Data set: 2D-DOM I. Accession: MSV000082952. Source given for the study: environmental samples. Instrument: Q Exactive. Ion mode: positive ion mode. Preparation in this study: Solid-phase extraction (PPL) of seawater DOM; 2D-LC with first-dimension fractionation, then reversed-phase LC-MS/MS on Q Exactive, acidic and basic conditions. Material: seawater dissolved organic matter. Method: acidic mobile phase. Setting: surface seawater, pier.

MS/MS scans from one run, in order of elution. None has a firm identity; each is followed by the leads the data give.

MsmsSpectrum(spectrumId="S1", precursorMz=332.3311, z="1+", rtSeconds=769, msms={91.055: (438, "C7H7+"), 240.269: (256, "C16H34N+ (loss of C7H8)"), 332.331: (1000, "precursor")})
[M]+ of C23H42N; probably Benzyl-dimethyl-tetradecylammonium, CCCCCCCCCCCCCC[N+](C)(C)Cc1ccccc1 or a near isomer. Likely class: Benzene and substituted derivatives.
Structure candidates for C23H42N [M]+, most likely first: Benzyl-dimethyl-tetradecylammonium, CCCCCCCCCCCCCC[N+](C)(C)Cc1ccccc1: 73%; something else: 27%

MsmsSpectrum(spectrumId="S2", precursorMz=488.3248, z="1+", rtSeconds=778, msms={85.102: (174, "C6H13+"), 89.060: (875, "C4H9O2+"), 107.071: (102, "C4H11O3+"), 107.939: 35, 133.086: (417, "C6H13O3+"), 151.096: (57, "C6H15O4+"), 177.112: (131, "C8H17O4+"), 195.123: (505, "C8H19O5+"), 199.170: (97, "C12H23O2+"), 283.122: 31, 285.280: 34, 323.219: 34, 391.342: (1000, "C22H47O5+ (loss of H3NO3S)")})
[M+NH4]+ of C22H46O8S; probably CCCCCCCCCCCCCCOCCOCCOCCOCCOS(=O)(=O)O or a near isomer. Likely class: Organic sulfuric acids and derivatives.
Structure candidates for C22H46O8S [M+NH4]+, most likely first: CCCCCCCCCCCCCCOCCOCCOCCOCCOS(=O)(=O)O: 74%; something else: 26%

MsmsSpectrum(spectrumId="S3", precursorMz=200.1466, z="1+", rtSeconds=778, msms={75.100: 70, 76.022: (376, "C2H6NS+ (loss of C9H16)"), 83.086: (92, "C6H11+ (loss of C5H11NS)"), 88.022: (182, "C3H6NS+ (loss of C8H16)"), 101.949: 29, 117.103: 29, 125.133: (50, "C9H17+ (loss of C2H5NS)"), 200.147: (1000, "precursor")})
Ion C11H22NS+, likely [M+H]+ of C11H21NS; structure open.

MsmsSpectrum(spectrumId="S4", precursorMz=482.3991, z="1+", rtSeconds=784, msms={79.055: (119, "C6H7+"), 81.071: (684, "C6H9+"), 91.055: (70, "C7H7+"), 93.070: (197, "C7H9+"), 95.086: (243, "C7H11+"), 107.086: (294, "C8H11+"), 108.081: (99, "C7H10N+"), 109.101: (184, "C8H13+"), 119.086: (108, "C9H11+"), 121.101: (155, "C9H13+"), 123.117: (104, "C9H15+"), 133.101: (93, "C10H13+"), 135.117: (65, "C10H15+"), 137.133: (74, "C10H17+"), 138.091: (141, "C8H12NO+"), 149.133: (100, "C11H17+"), 464.392: 63, 482.399: (1000, "precursor")})
Ion formula C32H52NO2+; adduct and structure open. A better scan would help confirm this.

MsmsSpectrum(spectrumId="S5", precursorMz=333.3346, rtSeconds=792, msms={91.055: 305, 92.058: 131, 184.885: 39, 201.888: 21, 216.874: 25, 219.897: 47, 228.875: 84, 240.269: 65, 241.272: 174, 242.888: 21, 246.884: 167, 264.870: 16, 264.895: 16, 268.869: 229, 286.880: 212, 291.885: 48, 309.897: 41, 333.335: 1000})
Ion formula C23H42N+; adduct and structure open. The selected precursor is its M+1 isotope peak.

MsmsSpectrum(spectrumId="S6", precursorMz=304.2998, rtSeconds=794, msms={89.024: 61, 90.027: 15, 91.055: (356, "C7H7+"), 111.117: (46, "C8H15+ (loss of C13H23N)"), 113.060: 165, 145.086: 12, 197.891: 14, 208.883: 28, 212.237: (214, "C14H30N+ (loss of C7H8)"), 226.894: 53, 253.881: 27, 280.869: 13, 304.300: (1000, "precursor")})
[M]+ of C21H38N: Benzododecinium, CCCCCCCCCCCC[N+](C)(C)Cc1ccccc1, or an isomer much like it. Likely class: Benzene and substituted derivatives. A better scan would help confirm this.
Structure candidates for C21H38N [M]+, most likely first: Benzododecinium, CCCCCCCCCCCC[N+](C)(C)Cc1ccccc1: 90%; something else: 10%
